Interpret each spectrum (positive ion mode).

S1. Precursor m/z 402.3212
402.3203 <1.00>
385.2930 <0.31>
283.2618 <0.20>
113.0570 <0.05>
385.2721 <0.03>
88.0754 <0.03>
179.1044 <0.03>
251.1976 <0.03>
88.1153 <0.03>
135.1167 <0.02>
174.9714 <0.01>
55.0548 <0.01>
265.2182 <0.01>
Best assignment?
Best ion formula, uncertain: C22H44NO5+. This ion alone may not settle the call. Elutes at 237 s.
Fragment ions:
m/z 402.3203 precursor
m/z 385.2930 C22H41O5+ (loss of NH3)
m/z 283.2618 C18H35O2+
m/z 135.1167 C10H15+

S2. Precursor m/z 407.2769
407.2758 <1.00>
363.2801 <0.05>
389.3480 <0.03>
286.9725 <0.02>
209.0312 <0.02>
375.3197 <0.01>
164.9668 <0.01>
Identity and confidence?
Best ion formula, uncertain: C22H40NaO5+. A better scan would help confirm this. Elutes at 237 s.

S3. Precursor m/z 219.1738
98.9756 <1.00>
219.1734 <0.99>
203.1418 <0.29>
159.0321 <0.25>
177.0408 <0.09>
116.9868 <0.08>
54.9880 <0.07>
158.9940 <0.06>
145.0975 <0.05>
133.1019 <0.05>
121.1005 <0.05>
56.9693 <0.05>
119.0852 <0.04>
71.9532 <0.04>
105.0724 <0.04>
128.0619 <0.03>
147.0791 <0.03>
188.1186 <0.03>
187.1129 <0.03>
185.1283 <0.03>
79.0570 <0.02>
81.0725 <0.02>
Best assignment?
Ion formula C15H23O+; adduct and structure open. A better scan would help confirm this. Elutes at 249 s.

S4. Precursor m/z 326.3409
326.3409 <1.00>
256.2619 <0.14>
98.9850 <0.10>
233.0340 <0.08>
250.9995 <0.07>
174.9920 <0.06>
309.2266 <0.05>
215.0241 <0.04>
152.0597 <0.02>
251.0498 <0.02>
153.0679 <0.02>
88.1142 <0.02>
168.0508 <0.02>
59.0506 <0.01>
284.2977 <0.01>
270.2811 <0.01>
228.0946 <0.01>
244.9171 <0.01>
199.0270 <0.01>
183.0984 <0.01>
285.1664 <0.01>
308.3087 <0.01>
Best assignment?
Best ion formula, uncertain: C21H44NO+. The call may need more than this one scan. Elutes at 249 s.

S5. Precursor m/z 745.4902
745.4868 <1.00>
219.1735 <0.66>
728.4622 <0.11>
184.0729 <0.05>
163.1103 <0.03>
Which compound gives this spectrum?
Tentatively CC(C)(C)c1cc(Cn2c(=O)n(Cc3cc(C(C)(C)C)c(O)c(C(C)(C)C)c3)c(=O)n(Cc3cc(C(C)(C)C)c(O)c(C(C)(C)C)c3)c2=O)ccc1O (C44H61N3O6, [M+NH4]+). Likely class: Benzene and substituted derivatives. Elutes at 259 s.
Chance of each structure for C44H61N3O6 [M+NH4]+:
0.67 CC(C)(C)c1cc(Cn2c(=O)n(Cc3cc(C(C)(C)C)c(O)c(C(C)(C)C)c3)c(=O)n(Cc3cc(C(C)(C)C)c(O)c(C(C)(C)C)c3)c2=O)ccc1O
0.33 something else
Fragment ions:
m/z 745.4868 precursor
m/z 728.4622 C44H62N3O6+ (loss of NH3)
m/z 219.1735 C15H23O+

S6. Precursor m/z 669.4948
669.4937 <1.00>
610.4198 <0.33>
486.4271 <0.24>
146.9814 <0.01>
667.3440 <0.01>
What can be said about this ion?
Tentatively the lipid SM 30:1;O2 (C35H71N2O6P, [M+Na]+). Elutes at 266 s.
Fragment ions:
m/z 669.4937 precursor
m/z 610.4198 C32H62NNaO6P+ (loss of C3H9N)

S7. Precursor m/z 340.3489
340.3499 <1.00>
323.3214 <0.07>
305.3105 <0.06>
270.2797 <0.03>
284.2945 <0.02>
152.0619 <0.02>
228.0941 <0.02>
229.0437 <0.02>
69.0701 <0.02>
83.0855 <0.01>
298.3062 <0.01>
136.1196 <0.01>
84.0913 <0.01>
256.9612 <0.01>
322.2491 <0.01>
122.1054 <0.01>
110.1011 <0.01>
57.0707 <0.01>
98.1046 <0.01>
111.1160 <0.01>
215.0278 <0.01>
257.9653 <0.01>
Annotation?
Losses from the precursor: NH3 to 323.3214. Small ions: 111.1160 C8H15+, 83.0855 C6H11+, 69.0701 C5H9+, 57.0707 C4H9+. Elutes at 275 s.

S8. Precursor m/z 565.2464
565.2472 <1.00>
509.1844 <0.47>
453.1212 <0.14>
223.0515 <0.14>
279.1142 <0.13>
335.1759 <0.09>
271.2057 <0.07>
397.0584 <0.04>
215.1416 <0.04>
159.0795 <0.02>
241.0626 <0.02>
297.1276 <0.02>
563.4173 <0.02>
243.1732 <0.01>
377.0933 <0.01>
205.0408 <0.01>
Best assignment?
Best ion formula, uncertain: C29H43O7P2+. Elutes at 283 s.
Fragment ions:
m/z 565.2472 precursor
m/z 509.1844 C25H35O7P2+ (loss of C4H8)
m/z 453.1212 C21H27O7P2+
m/z 397.0584 C17H19O7P2+
m/z 279.1142 C15H20O3P+
m/z 271.2057 C19H27O+
m/z 241.0626 C11H14O4P+
m/z 223.0515 C11H12O3P+
m/z 215.1416 C15H19O+
m/z 159.0795 C11H11O+

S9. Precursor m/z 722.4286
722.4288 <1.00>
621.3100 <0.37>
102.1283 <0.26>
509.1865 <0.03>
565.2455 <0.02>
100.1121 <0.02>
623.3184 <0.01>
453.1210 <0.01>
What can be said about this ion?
Candidate ion formulas, none certain: C35H64NO14+ (90% of fragment height). Small ions: 102.1283 C6H16N+. Elutes at 284 s.

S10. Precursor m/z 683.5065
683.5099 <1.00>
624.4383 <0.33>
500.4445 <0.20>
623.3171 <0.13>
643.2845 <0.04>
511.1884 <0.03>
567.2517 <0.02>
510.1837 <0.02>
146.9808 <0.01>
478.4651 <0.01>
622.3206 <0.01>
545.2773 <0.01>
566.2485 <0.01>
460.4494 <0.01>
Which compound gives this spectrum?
Probably SM 31:1;O2, C36H73N2O6P, as [M+Na]+. Elutes at 291 s.
Fragment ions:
m/z 683.5099 precursor
m/z 624.4383 C33H64NNaO6P+ (loss of C3H9N)

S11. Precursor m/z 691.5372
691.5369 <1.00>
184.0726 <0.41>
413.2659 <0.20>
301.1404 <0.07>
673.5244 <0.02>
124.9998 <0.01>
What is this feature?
Probably SM 32:1;O3, C37H75N2O7P, as [M+H]+. A better scan would help confirm this. Elutes at 297 s.
Fragment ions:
m/z 691.5369 precursor
m/z 673.5244 C37H74N2O6P+ (loss of H2O)
m/z 413.2659 C19H42O7P+
m/z 184.0726 C5H15NO4P+

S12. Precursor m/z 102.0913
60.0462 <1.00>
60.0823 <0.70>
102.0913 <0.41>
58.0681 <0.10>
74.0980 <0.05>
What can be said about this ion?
Best ion formula, uncertain: C5H12NO+. Elutes at 298 s.

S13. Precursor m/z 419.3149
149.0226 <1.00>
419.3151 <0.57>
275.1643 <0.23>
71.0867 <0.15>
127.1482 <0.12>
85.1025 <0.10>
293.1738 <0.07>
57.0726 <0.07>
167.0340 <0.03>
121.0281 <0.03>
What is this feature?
Likely Diisononyl phthalate, CC(C)CCCCCCOC(=O)c1ccccc1C(=O)OCCCCCCC(C)C or a close isomer (C26H42O4, [M+H]+). Likely class: Benzene and substituted derivatives. Elutes at 299 s.
Chance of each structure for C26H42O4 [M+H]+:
0.76 Diisononyl phthalate, CC(C)CCCCCCOC(=O)c1ccccc1C(=O)OCCCCCCC(C)C
0.08 Bis(3,5,5-trimethylhexyl) phthalate, CC(CCOC(=O)c1ccccc1C(=O)OCCC(C)CC(C)(C)C)CC(C)(C)C
0.16 something else
Fragment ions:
m/z 419.3151 precursor
m/z 293.1738 C17H25O4+
m/z 275.1643 C17H23O3+
m/z 149.0226 C8H5O3+
m/z 127.1482 C9H19+

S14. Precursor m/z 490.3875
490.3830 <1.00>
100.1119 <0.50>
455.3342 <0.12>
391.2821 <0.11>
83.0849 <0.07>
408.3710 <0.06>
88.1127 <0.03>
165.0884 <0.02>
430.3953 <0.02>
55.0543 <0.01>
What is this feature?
Small ions: 100.1119 C6H14N+, 88.1127 C5H14N+, 83.0849 C6H11+. Elutes at 301 s.

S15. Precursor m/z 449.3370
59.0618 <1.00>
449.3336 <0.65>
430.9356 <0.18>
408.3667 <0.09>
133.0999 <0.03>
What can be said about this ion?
Best ion formula, uncertain: C26H45N2O4+. A better scan would help confirm this. Elutes at 304 s.

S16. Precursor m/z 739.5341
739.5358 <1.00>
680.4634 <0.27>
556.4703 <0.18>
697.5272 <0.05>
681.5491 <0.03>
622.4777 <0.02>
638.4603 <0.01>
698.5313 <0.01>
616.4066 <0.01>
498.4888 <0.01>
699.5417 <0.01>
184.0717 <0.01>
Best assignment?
Probably SM 34:2;O3, C39H77N2O7P, as [M+Na]+. Elutes at 308 s.
Fragment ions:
m/z 739.5358 precursor
m/z 680.4634 C36H68NNaO7P+ (loss of C3H9N)

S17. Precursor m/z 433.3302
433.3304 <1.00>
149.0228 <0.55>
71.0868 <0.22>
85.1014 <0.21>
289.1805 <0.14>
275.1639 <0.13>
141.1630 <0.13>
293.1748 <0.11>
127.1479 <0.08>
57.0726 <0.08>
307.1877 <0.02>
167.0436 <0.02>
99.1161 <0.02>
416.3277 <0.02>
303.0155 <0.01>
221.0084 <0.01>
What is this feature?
Ion C27H45O4+, likely [M+H]+ of C27H44O4; structure open. Likely class: Benzene and substituted derivatives. Elutes at 309 s.
Chance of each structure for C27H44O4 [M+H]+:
0.30 2-O-decyl 1-O-nonyl benzene-1,2-dicarboxylate, CCCCCCCCCCOC(=O)c1ccccc1C(=O)OCCCCCCCCC
0.03 CC(C)CCCCCCCOC(=O)c1ccccc1C(=O)OCCCCCCC(C)C
0.03 CC(CCCOC(=O)c1ccccc1C(=O)OCCC(C)CC(C)(C)C)CC(C)(C)C (in silico)
0.64 something else
Fragment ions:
m/z 433.3304 precursor
m/z 293.1748 C17H25O4+
m/z 289.1805 C18H25O3+
m/z 275.1639 C17H23O3+
m/z 149.0228 C8H5O3+
m/z 141.1630 C10H21+
m/z 127.1479 C9H19+
m/z 85.1014 C6H13+

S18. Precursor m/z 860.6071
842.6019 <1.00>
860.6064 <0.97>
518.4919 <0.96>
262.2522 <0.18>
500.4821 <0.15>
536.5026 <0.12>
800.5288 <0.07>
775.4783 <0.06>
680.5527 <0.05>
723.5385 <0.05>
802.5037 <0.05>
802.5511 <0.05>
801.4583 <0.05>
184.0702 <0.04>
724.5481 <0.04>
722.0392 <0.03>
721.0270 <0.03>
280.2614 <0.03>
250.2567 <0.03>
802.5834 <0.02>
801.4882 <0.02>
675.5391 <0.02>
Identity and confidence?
Tentatively the lipid Hex2Cer 34:2;O2 (C46H85NO13, [M+H]+). Elutes at 323 s.
Fragment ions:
m/z 860.6064 precursor
m/z 842.6019 C46H84NO12+ (loss of H2O)
m/z 723.5385 C42H75O9+
m/z 536.5026 C34H66NO3+
m/z 518.4919 C34H64NO2+
m/z 500.4821 C34H62NO+
m/z 262.2522 C18H32N+

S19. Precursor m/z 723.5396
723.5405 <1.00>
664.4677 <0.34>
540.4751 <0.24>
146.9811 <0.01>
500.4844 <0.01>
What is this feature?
Tentatively the lipid SM 34:2;O2 (C39H77N2O6P, [M+Na]+). Elutes at 330 s.
Fragment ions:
m/z 723.5405 precursor
m/z 664.4677 C36H68NNaO6P+ (loss of C3H9N)

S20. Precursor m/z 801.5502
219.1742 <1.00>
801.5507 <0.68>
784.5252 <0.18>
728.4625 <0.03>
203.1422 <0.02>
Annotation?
Tentatively Irganox 3114, CC(C)(C)c1cc(Cn2c(=O)n(Cc3cc(C(C)(C)C)c(O)c(C(C)(C)C)c3)c(=O)n(Cc3cc(C(C)(C)C)c(O)c(C(C)(C)C)c3)c2=O)cc(C(C)(C)C)c1O (C48H69N3O6, [M+NH4]+). Elutes at 338 s.
Chance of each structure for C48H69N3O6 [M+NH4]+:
0.65 Irganox 3114, CC(C)(C)c1cc(Cn2c(=O)n(Cc3cc(C(C)(C)C)c(O)c(C(C)(C)C)c3)c(=O)n(Cc3cc(C(C)(C)C)c(O)c(C(C)(C)C)c3)c2=O)cc(C(C)(C)C)c1O
0.35 something else
Fragment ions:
m/z 801.5507 precursor
m/z 784.5252 C48H70N3O6+ (loss of NH3)
m/z 219.1742 C15H23O+

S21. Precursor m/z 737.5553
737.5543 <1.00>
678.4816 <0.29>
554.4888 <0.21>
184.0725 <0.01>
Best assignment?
Ion C40H79N2NaO6P+, likely [M+Na]+ of C40H79N2O6P; structure open. Elutes at 345 s.
Fragment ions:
m/z 737.5543 precursor
m/z 678.4816 C37H70NNaO6P+ (loss of C3H9N)

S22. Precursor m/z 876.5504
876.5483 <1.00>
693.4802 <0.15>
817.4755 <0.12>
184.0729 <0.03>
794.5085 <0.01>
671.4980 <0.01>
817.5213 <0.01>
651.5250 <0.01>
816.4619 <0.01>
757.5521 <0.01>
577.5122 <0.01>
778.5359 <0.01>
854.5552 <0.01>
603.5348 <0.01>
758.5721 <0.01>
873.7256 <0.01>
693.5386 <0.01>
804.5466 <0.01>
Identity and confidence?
Ion C50H80NNaO8P+, likely [M+Na]+ of C50H80NO8P; structure open. Elutes at 349 s.
Fragment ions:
m/z 876.5483 precursor
m/z 817.5213 C50H74O7P+ (loss of H6NNaO)
m/z 817.4755 C47H71NaO8P+ (loss of C3H9N)

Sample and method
Organism or sample type: Homo sapiens
Preparation in this study: Serum lipid extraction.
Clinical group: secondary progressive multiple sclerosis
Method: LC-QTOF positive mode
Material: serum
Study: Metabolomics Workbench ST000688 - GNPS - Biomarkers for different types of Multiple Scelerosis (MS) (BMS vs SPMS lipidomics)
